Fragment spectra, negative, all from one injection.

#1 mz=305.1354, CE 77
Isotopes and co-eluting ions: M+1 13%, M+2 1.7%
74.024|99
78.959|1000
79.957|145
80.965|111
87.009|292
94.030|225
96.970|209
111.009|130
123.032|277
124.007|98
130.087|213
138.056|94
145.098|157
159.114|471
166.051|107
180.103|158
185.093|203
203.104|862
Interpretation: Small ions: 159.114 C7H15N2O2-, 145.098 C6H13N2O2-, 138.056 C7H8NO2-, 130.087 C6H12NO2-, 111.009 C5H3O3-, 94.030 C5H4NO-, 87.009 C3H3O3-, 74.024 C2H4NO2-. Eluted at 911 s.

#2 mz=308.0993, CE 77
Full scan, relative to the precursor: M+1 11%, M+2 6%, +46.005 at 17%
71.014|147 C3H3O2-
74.024|112 C2H4NO2-
78.959|271
79.957|261
80.965|559
82.030|107 C4H4NO-
85.029|115 C4H5O2-
87.009|124 C3H3O3-
89.024|96 C3H5O3-
92.064|96
98.025|111 C4H4NO2-
101.024|98 C4H5O3-
102.056|643 C4H8NO2-
111.009|176 C5H3O3-
128.035|671 C5H6NO3-
145.098|134
146.046|1000 C5H8NO4-
180.066|278 C9H10NO3-
Interpretation: Ion formula probably C11H18NO9-. The call may need more than this one scan. Eluted at 912 s.

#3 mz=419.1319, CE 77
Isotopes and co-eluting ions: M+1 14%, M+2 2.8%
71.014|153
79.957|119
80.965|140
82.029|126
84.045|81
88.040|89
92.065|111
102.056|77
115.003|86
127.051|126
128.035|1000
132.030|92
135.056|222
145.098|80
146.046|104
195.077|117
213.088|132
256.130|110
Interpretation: Small ions: 146.046 C5H8NO4-, 145.098 C6H13N2O2-, 128.035 C5H6NO3-, 127.051 C5H7N2O2-, 115.003 C4H3O4-, 102.056 C4H8NO2-, 88.040 C3H6NO2-, 84.045 C4H6NO-, 82.029 C4H4NO-, 71.014 C3H3O2-. Candidate ion formulas, none certain: C17H27N2O6S2- 0.21; C17H19N6O7- 0.20. Eluted at 913 s.

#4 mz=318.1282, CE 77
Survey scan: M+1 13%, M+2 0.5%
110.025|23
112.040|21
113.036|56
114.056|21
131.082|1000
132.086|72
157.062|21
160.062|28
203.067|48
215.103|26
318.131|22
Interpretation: Candidate ion formulas, none certain: C16H20N3O2S- 0.69. If C16H20N3O2S-: fragments: 131.082 C5H11N2O2-, 113.036 C4H5N2O2-. Eluted at 916 s.

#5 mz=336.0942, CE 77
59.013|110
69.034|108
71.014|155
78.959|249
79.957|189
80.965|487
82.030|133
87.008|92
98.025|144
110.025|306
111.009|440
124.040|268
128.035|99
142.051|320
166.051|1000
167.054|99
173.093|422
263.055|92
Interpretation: Small ions: 173.093 C7H13N2O3-, 142.051 C6H8NO3-, 128.035 C5H6NO3-, 124.040 C6H6NO2-, 111.009 C5H3O3-, 110.025 C5H4NO2-, 98.025 C4H4NO2-, 87.008 C3H3O3-, 82.030 C4H4NO-, 71.014 C3H3O2-, 69.034 C4H5O-, 59.013 C2H3O2-. Candidate ion formulas, none certain: C13H22NO5S2- 0.22. Eluted at 916 s.

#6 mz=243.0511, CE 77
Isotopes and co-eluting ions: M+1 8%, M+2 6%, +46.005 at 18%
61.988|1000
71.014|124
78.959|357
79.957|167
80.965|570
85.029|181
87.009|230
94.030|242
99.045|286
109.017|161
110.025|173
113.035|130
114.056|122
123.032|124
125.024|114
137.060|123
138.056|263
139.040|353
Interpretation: Small ions: 139.040 C7H7O3-, 138.056 C7H8NO2-, 125.024 C6H5O3-, 113.035 C4H5N2O2-, 110.025 C5H4NO2-, 99.045 C5H7O2-, 94.030 C5H4NO-, 87.009 C3H3O3-, 85.029 C4H5O2-, 71.014 C3H3O2-. Eluted at 919 s.

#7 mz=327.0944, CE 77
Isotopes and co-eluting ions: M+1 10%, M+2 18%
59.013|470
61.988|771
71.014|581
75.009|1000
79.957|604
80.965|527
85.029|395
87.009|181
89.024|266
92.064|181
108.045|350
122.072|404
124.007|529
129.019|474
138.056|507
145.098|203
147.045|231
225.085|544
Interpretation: Small ions: 145.098 C6H13N2O2-, 138.056 C7H8NO2-, 129.019 C5H5O4-, 122.072 C6H8N3-, 108.045 C6H6NO-, 89.024 C3H5O3-, 87.009 C3H3O3-, 85.029 C4H5O2-, 75.009 C2H3O3-, 71.014 C3H3O2-, 59.013 C2H3O2-. Often a marker: 89.024 (lactate); isomers are possible. Eluted at 920 s.

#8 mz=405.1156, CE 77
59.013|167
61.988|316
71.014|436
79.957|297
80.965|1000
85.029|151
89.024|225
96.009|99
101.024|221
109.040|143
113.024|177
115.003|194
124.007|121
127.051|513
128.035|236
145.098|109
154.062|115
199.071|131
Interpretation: Candidate ion formulas, none certain: C16H25N2O6S2- 0.72; C18H22N4O3PS- 0.28. If C16H25N2O6S2-: peaks explained: 199.071 C8H11N2O4-, 145.098 C6H13N2O2-, 128.035 C5H6NO3-, 127.051 C5H7N2O2-, 124.007 C2H6NO3S-, 115.003 C4H3O4-, 113.024 C5H5O3-, 109.040 C5H5N2O-, 101.024 C4H5O3-, 96.009 C4H2NO2-, 89.024 C3H5O3-, 85.029 C4H5O2-, 80.965 HO3S-, 71.014 C3H3O2-, 59.013 C2H3O2-. The spectrum may be mixed. Eluted at 920 s.

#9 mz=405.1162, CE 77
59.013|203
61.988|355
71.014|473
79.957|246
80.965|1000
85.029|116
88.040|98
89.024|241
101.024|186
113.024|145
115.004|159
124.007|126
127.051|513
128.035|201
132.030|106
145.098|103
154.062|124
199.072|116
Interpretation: Candidate ion formulas, none certain: C16H25N2O6S2- 0.75. If C16H25N2O6S2-: peaks explained: 199.072 C8H11N2O4-, 145.098 C6H13N2O2-, 132.030 C4H6NO4-, 128.035 C5H6NO3-, 127.051 C5H7N2O2-, 124.007 C2H6NO3S-, 115.004 C4H3O4-, 113.024 C5H5O3-, 101.024 C4H5O3-, 89.024 C3H5O3-, 88.040 C3H6NO2-, 85.029 C4H5O2-, 80.965 HO3S-, 71.014 C3H3O2-, 59.013 C2H3O2-. The spectrum may be mixed. Eluted at 920 s.

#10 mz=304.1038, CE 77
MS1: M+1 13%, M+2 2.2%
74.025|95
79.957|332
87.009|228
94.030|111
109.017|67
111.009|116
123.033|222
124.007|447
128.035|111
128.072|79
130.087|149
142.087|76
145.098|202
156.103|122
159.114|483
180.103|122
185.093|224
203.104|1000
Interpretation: Small ions: 156.103 C8H14NO2-, 145.098 C6H13N2O2-, 142.087 C7H12NO2-, 130.087 C6H12NO2-, 128.072 C6H10NO2-, 128.035 C5H6NO3-, 111.009 C5H3O3-, 94.030 C5H4NO-, 87.009 C3H3O3-, 74.025 C2H4NO2-. Eluted at 923 s.

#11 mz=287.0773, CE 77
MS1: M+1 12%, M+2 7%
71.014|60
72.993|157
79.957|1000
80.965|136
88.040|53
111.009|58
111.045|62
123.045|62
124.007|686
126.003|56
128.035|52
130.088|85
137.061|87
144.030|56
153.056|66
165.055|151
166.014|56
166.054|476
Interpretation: Small ions: 144.030 C5H6NO4-, 137.061 C8H9O2-, 128.035 C5H6NO3-, 123.045 C7H7O2-, 111.045 C6H7O2-, 111.009 C5H3O3-, 88.040 C3H6NO2-, 72.993 C2HO3-, 71.014 C3H3O2-. Eluted at 923 s.

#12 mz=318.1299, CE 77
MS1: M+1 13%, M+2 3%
79.957|100
80.965|25
86.025|27
98.025|29
110.025|132 C5H4NO2-
111.009|33
112.040|35
113.036|51 C4H5N2O2-
131.082|1000 C5H11N2O2-
132.086|52
157.061|24
160.062|35
195.114|26
203.067|49 C7H11N2O5-
215.104|134 C9H15N2O4-
221.130|35
239.103|61 C11H15N2O4- loss of CH5NO3
318.130|30 C12H20N3O7- (precursor)
Interpretation: Ion formula probably C12H20N3O7-. Eluted at 923 s.

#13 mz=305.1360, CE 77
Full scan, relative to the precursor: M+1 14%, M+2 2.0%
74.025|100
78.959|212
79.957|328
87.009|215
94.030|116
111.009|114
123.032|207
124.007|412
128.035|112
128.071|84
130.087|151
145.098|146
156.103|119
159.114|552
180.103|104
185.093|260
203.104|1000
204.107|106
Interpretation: Small ions: 159.114 C7H15N2O2-, 156.103 C8H14NO2-, 145.098 C6H13N2O2-, 130.087 C6H12NO2-, 128.071 C6H10NO2-, 128.035 C5H6NO3-, 111.009 C5H3O3-, 94.030 C5H4NO-, 87.009 C3H3O3-, 74.025 C2H4NO2-. Eluted at 923 s.

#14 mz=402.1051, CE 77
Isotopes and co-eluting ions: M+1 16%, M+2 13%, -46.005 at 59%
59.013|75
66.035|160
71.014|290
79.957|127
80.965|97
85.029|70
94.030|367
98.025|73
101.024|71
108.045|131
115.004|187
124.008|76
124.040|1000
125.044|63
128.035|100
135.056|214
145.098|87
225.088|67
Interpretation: Small ions: 145.098 C6H13N2O2-, 128.035 C5H6NO3-, 124.040 C6H6NO2-, 115.004 C4H3O4-, 108.045 C6H6NO-, 101.024 C4H5O3-, 98.025 C4H4NO2-, 94.030 C5H4NO-, 85.029 C4H5O2-, 71.014 C3H3O2-, 66.035 C4H4N-, 59.013 C2H3O2-. Candidate ion formulas, none certain: C17H16N5O7- 0.38. Eluted at 924 s.

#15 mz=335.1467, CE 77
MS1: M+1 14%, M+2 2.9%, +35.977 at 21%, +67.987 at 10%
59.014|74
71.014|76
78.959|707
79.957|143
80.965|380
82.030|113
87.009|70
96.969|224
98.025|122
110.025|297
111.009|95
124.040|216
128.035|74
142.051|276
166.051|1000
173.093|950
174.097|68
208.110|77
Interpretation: Precursor loses C6H10O5 to 173.093. Small ions: 173.093 C7H13N2O3-, 142.051 C6H8NO3-, 128.035 C5H6NO3-, 124.040 C6H6NO2-, 111.009 C5H3O3-, 110.025 C5H4NO2-, 98.025 C4H4NO2-, 87.009 C3H3O3-, 82.030 C4H4NO-, 71.014 C3H3O2-, 59.014 C2H3O2-. Eluted at 924 s.

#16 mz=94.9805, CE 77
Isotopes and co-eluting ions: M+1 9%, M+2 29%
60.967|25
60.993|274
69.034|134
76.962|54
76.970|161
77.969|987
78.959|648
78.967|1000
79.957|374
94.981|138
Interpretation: Likely inorganic or metal-containing ion. Eluted at 926 s.

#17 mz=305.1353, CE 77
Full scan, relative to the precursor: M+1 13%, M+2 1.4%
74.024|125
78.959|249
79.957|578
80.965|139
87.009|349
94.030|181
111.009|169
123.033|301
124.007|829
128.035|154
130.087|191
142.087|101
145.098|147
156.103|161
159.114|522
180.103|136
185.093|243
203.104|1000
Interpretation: Small ions: 159.114 C7H15N2O2-, 156.103 C8H14NO2-, 145.098 C6H13N2O2-, 142.087 C7H12NO2-, 130.087 C6H12NO2-, 128.035 C5H6NO3-, 111.009 C5H3O3-, 94.030 C5H4NO-, 87.009 C3H3O3-, 74.024 C2H4NO2-. Eluted at 927 s.

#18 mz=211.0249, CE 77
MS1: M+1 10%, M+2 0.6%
65.039|303 C5H5-
78.959|1000
79.957|137
80.965|70
93.034|304 C6H5O-
96.045|126
96.960|99
96.969|127
108.022|658 C6H4O2-•
109.025|50
122.072|58
123.045|249 C7H7O2- loss of C2O4
137.024|94 C7H5O3- loss of C2H2O3
152.011|989 C7H4O4-•
153.015|87
167.035|137 C8H7O4- loss of CO2
196.001|55
211.025|73 C9H7O6- (precursor)
Interpretation: Ion C9H7O6-, likely [M-H]- of C9H8O6; structure open. Likely class: Benzene and substituted derivatives. Eluted at 927 s.
Chance of each structure for C9H8O6 [M-H]-: 5-Carboxyvanillic acid, COc1cc(C(=O)O)cc(C(=O)O)c1O, p=14%; COc1cc(C(=O)O)c(O)c2c1OCO2, p=5%; something else, p=81%

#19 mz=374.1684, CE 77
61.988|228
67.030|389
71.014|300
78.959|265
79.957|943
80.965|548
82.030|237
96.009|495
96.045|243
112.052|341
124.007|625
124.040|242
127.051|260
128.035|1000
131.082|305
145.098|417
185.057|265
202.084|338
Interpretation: Small ions: 145.098 C6H13N2O2-, 131.082 C5H11N2O2-, 128.035 C5H6NO3-, 127.051 C5H7N2O2-, 124.040 C6H6NO2-, 112.052 C4H6N3O-, 96.045 C5H6NO-, 96.009 C4H2NO2-, 82.030 C4H4NO-, 71.014 C3H3O2-, 67.030 C3H3N2-. The spectrum may be mixed. Eluted at 928 s.

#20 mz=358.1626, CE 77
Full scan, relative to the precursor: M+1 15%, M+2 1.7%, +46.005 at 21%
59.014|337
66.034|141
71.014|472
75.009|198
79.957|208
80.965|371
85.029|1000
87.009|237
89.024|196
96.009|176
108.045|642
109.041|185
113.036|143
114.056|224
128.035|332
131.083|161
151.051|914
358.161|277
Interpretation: Small ions: 128.035 C5H6NO3-, 114.056 C5H8NO2-, 113.036 C4H5N2O2-, 109.041 C5H5N2O-, 108.045 C6H6NO-, 96.009 C4H2NO2-, 89.024 C3H5O3-, 87.009 C3H3O3-, 85.029 C4H5O2-, 75.009 C2H3O3-, 71.014 C3H3O2-, 66.034 C4H4N-, 59.014 C2H3O2-. Often a marker: 89.024 (lactate); isomers are possible. Candidate ion formulas, none certain: C15H24N3O7- 0.12. Eluted at 928 s.

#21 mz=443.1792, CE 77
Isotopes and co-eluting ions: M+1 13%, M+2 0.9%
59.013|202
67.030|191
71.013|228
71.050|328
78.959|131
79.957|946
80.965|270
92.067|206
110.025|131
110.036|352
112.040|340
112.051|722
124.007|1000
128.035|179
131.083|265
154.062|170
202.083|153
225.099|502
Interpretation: Small ions: 154.062 C6H8N3O2-, 131.083 C5H11N2O2-, 128.035 C5H6NO3-, 112.051 C4H6N3O-, 112.040 C5H6NO2-, 110.036 C4H4N3O-, 110.025 C5H4NO2-, 71.050 C4H7O-, 71.013 C3H3O2-, 67.030 C3H3N2-, 59.013 C2H3O2-. Candidate ion formulas, none certain: C19H31N4O4S2- 0.13. Eluted at 928 s.

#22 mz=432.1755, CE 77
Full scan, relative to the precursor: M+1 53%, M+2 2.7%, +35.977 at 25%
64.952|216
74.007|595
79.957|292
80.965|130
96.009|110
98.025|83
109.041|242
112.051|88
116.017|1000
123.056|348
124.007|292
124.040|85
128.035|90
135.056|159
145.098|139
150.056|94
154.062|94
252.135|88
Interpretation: Small ions: 154.062 C6H8N3O2-, 145.098 C6H13N2O2-, 128.035 C5H6NO3-, 124.040 C6H6NO2-, 123.056 C6H7N2O-, 112.051 C4H6N3O-, 109.041 C5H5N2O-, 98.025 C4H4NO2-, 96.009 C4H2NO2-. Eluted at 929 s.

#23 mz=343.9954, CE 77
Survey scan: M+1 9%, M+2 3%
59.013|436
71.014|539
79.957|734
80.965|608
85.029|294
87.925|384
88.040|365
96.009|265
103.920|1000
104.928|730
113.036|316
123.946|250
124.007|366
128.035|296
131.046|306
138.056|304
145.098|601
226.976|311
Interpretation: Small ions: 138.056 C7H8NO2-, 128.035 C5H6NO3-, 113.036 C4H5N2O2-, 96.009 C4H2NO2-, 88.040 C3H6NO2-, 85.029 C4H5O2-, 71.014 C3H3O2-, 59.013 C2H3O2-. Eluted at 932 s.

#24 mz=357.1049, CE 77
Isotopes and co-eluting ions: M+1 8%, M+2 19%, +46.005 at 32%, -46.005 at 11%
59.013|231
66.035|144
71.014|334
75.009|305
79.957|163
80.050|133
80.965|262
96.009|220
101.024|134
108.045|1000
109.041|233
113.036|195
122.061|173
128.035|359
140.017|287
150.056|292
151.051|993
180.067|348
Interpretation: Candidate ion formulas, none certain: C13H17N4O8- 0.73. If C13H17N4O8-: main product ions: 180.067 C9H10NO3-, 151.051 C7H7N2O2-, 150.056 C8H8NO2-, 128.035 C5H6NO3-, 122.061 C7H8NO-, 113.036 C4H5N2O2-, 109.041 C5H5N2O-, 108.045 C6H6NO-, 101.024 C4H5O3-, 96.009 C4H2NO2-, 80.050 C5H6N-, 75.009 C2H3O3-, 71.014 C3H3O2-, 66.035 C4H4N-, 59.013 C2H3O2-. Eluted at 932 s.

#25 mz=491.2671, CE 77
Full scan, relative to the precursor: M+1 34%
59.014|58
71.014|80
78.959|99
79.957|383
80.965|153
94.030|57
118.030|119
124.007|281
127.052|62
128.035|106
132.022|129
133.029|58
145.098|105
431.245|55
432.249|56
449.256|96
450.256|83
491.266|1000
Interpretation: Precursor loses C2H2O to 449.256, C2H4O2 to 431.245. Small ions: 145.098 C6H13N2O2-, 128.035 C5H6NO3-, 127.052 C5H7N2O2-, 94.030 C5H4NO-, 71.014 C3H3O2-, 59.014 C2H3O2-. Eluted at 932 s.

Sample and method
Source given for the study: Mus musculus
Mass spectrometer: Thermo Q Exactive Orbitrap
Study design: Germ-free NOD mice were colonized with stool microbiota from human trial participants who did or did not respond to short-chain fatty acid biotherapy. Stool metabolomes of the pups were compared between mice receiving responder and non-responder microbiota.
Sample: material: Feces; chromatography: HILIC; Merck SeQuant ZIC-pHILIC (150 x 2.1mm,5um)
Data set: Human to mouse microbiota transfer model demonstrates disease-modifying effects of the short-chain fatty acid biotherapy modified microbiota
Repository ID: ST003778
